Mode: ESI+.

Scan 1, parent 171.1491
55.055[3] = C4H7+ (loss of C5H12N2O)
57.070[6] = C4H9+ (loss of C5H10N2O)
72.045[27] = C3H6NO+ (loss of C6H13N)
73.029[2]
83.086[7] = C6H11+ (loss of C3H8N2O)
89.071[54] = C3H9N2O+ (loss of C6H10)
91.054[2]
125.096[2]
128.062[6]
128.987[2]
129.070[9]
142.078[2]
143.086[33]
153.091[2]
155.003[2]
156.094[19]
157.018[23]
171.149[100] = C9H19N2O+ precursor
[M+H]+ of C9H18N2O; a weak lead is 3-Cyclohexyl-1,1-dimethylurea, CN(C)C(=O)NC1CCCCC1 or something close to it. (p = 0.54). Retention 15.7 min.
Candidates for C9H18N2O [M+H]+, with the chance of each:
- 3-Cyclohexyl-1,1-dimethylurea, CN(C)C(=O)NC1CCCCC1 (27%)
- other (73%)

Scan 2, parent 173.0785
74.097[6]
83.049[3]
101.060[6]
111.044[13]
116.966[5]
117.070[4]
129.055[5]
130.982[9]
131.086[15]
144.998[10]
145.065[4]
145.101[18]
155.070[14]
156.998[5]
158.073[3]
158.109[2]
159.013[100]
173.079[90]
Tentative composition C6H14NaO4+. This ion alone may not settle the call. Retention 15.7 min.

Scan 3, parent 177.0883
69.045[15] = C3H5N2+ (loss of C4H4N4)
82.040[1] = C3H4N3+ (loss of C4H5N3)
93.070[1]
96.056[8] = C4H6N3+ (loss of C3H3N3)
107.086[1]
121.065[1]
121.101[2]
123.067[3] = C5H7N4+ (loss of C2H2N2)
131.086[3]
133.101[1]
135.081[1]
135.117[1]
148.062[2] = C6H6N5+ (loss of CH3N)
149.096[2]
150.078[2] = C6H8N5+ (loss of HCN)
159.081[5]
159.117[2]
177.089[100] = C7H9N6+ precursor
Tentative composition C7H9N6+. (p = 0.81). Retention 15.7 min.

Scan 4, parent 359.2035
107.086[2]
109.065[1]
133.101[1]
135.081[1]
177.089[100] = C7H9N6+ (loss of C7H18O5)
207.099[26]
209.115[2]
253.141[2]
267.138[1]
295.170[2]
299.164[2]
313.143[2]
313.180[3]
327.160[2]
341.138[2]
341.175[4]
341.210[2]
359.204[21] = C14H27N6O5+ precursor
The ion is C14H27N6O5+. A better scan would help confirm this. (p = 0.95). Retention 15.7 min.
Candidates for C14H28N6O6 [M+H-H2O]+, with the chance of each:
- COCN(CO)c1nc(N(COC)COC)nc(N(COC)COC)n1 (30%)
- other (70%)

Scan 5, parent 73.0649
53.003[1]
53.039[3]
55.055[100] = C4H7+ (loss of H2O)
58.042[4]
73.065[58] = C4H9O+ precursor
Likely formula C4H8O ([M+H]+, ion C4H9O+). Likely class: Organooxygen compounds. (p = 0.95). Retention 15.7 min.
Candidates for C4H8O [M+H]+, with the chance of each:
- Butanone, CCC(C)=O (47%)
- 2-methylpropanal, CC(C)C=O (11%)
- other (42%)

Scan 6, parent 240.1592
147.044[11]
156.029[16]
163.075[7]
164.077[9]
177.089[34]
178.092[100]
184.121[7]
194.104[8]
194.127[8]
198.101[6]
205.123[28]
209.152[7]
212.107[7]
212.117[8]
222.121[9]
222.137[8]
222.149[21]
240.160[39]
Tentative composition C13H22NO3+. Retention 15.7 min.

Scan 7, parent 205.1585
107.049[6] = C7H7O+ (loss of C7H14)
107.086[3] = C8H11+ (loss of C6H10O)
117.070[4] = C9H9+ (loss of C5H12O)
119.086[5] = C9H11+ (loss of C5H10O)
121.101[3] = C9H13+ (loss of C5H8O)
131.086[4] = C10H11+ (loss of C4H10O)
135.081[5] = C9H11O+ (loss of C5H10)
145.101[12] = C11H13+ (loss of C3H8O)
147.117[4] = C11H15+ (loss of C3H6O)
159.117[33] = C12H15+ (loss of C2H6O)
163.076[39]
163.112[6] = C11H15O+ (loss of C3H6)
177.070[3]
177.091[6]
177.128[8] = C12H17O+ (loss of C2H4)
187.112[6]
187.148[5] = C14H19+ (loss of H2O)
205.159[100] = C14H21O+ precursor
The ion is C14H21O+. (p = 1.00). Retention 15.7 min.

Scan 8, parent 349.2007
81.070[15] = C6H9+
95.086[20] = C7H11+
135.081[15] = C9H11O+
149.096[16] = C10H13O+
161.096[18] = C11H13O+ (loss of C9H16O4)
243.138[17] = C16H19O2+ (loss of C4H10O3)
267.175[17] = C19H23O+ (loss of CH6O4)
271.169[15] = C18H23O2+ (loss of C2H6O3)
285.148[23] = C18H21O3+ (loss of C2H8O2)
285.185[27] = C19H25O2+ (loss of CH2O2 + H2O)
289.180[16] = C18H25O3+ (loss of C2H4O2)
303.159[24] = C18H23O4+ (loss of C2H6O)
303.195[17] = C19H27O3+ (loss of CH2O2)
313.143[16]
313.179[24] = C20H25O3+ (loss of 2 H2O)
331.153[29]
331.190[46] = C20H27O4+ (loss of H2O)
349.202[100] = C20H29O5+ precursor
Likely formula C20H28O5 ([M+H]+, ion C20H29O5+). (p = 0.84). Retention 15.8 min.

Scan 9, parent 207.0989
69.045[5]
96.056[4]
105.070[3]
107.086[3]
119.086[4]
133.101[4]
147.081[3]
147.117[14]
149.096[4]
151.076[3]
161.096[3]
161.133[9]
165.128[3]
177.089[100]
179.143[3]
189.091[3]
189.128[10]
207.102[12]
Likely formula C12H14O3 ([M+H]+, ion C12H15O3+). Retention 15.8 min.

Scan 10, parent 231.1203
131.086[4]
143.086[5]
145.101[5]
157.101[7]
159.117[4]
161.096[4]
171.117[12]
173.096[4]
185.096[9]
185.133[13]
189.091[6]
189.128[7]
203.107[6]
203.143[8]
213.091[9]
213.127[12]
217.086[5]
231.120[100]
Low-mass fragments fit 171.117 C13H15+, 159.117 C12H15+, 157.101 C12H13+, 145.101 C11H13+, 143.086 C11H11+, 131.086 C10H11+. Retention 15.8 min.

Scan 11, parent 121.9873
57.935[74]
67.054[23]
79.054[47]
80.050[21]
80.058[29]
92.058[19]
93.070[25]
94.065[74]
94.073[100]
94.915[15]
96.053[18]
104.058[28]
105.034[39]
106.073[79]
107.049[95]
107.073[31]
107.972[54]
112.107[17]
No confident match or formula. Retention 15.8 min.

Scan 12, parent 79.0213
61.011[22] = C2H5S+ (loss of H2O)
62.019[6]
62.990[2]
63.998[66]
79.021[100] = C2H7OS+ precursor
[M+H]+ of C2H6OS: Dimethyl sulfoxide, C[S+](C)[O-]. (p = 0.90). Retention 15.8 min.
Candidates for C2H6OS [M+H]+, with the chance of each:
- Dimethyl sulfoxide, C[S+](C)[O-] (90%)
- other (10%)

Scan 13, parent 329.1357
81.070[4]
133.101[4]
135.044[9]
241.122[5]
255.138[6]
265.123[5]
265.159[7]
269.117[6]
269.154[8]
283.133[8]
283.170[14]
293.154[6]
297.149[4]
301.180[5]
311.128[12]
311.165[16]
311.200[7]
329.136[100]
Low-mass fragments fit 133.101 C10H13+, 81.070 C6H9+. Retention 15.9 min.

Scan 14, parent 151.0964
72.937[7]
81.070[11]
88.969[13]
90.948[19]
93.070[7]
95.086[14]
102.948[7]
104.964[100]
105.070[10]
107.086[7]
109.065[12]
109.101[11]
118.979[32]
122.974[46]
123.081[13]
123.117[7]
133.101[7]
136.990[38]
Likely formula C6H14O4 ([M+H]+, ion C6H15O4+). Much of the strong signal is not assigned to this ion. Retention 15.9 min.

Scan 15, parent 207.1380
105.070[8] = C8H9+ (loss of C5H10O2)
107.086[10] = C8H11+ (loss of C5H8O2)
119.086[17] = C9H11+ (loss of C4H8O2)
121.101[8] = C9H13+ (loss of C4H6O2)
123.081[8] = C8H11O+ (loss of C5H8O)
133.101[12] = C10H13+ (loss of C3H6O2)
147.081[9] = C10H11O+ (loss of C3H8O)
147.117[43] = C11H15+ (loss of C2H4O2)
149.096[13] = C10H13O+ (loss of C3H6O)
151.076[9] = C9H11O2+ (loss of C4H8)
161.096[11] = C11H13O+ (loss of C2H6O)
161.133[31] = C12H17+ (loss of CH2O2)
165.128[12] = C11H17O+ (loss of C2H2O)
177.055[12]
177.089[62]
179.143[10] = C12H19O+ (loss of CO)
189.128[29] = C13H17O+ (loss of H2O)
207.138[100] = C13H19O2+ precursor
The ion is C13H19O2+. (p = 1.00). Retention 15.9 min.

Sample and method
MS platform: Q Exactive HF
Study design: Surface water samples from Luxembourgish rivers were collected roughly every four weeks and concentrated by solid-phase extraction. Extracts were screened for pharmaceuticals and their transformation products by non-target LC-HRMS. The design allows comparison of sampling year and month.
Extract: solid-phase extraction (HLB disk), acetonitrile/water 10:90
Setting: river, Luxembourg monitoring
Method: LC-HRMS Q Exactive HF, positive mode
Material: river surface water
Study: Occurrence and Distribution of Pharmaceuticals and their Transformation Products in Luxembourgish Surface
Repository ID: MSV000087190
